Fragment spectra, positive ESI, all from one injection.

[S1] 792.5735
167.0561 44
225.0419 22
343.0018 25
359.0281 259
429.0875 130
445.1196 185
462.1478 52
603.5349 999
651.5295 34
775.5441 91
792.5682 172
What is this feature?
Tentative composition C42H83NO10P+. Observed at 6.0 min.
Peak assignments: 792.5682: C42H83NO10P+ (precursor); 603.5349: C39H71O4+ loss of C3H12NO6P; 167.0561: C5H11O6+

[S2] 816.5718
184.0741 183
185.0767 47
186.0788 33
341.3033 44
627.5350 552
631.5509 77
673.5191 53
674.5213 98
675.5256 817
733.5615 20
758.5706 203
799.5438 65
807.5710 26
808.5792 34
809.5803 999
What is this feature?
Tentative composition C44H83NO10P+. Observed at 6.1 min.

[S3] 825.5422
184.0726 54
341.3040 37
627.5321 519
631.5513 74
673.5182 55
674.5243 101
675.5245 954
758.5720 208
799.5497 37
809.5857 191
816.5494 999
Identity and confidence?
Tentative composition C47H79NaO8P+. This ion alone may not settle the call. Observed at 6.1 min.

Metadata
Species: Mus musculus
Time: 1 year old
Material: retinal tissue
Genotype: wild type
Data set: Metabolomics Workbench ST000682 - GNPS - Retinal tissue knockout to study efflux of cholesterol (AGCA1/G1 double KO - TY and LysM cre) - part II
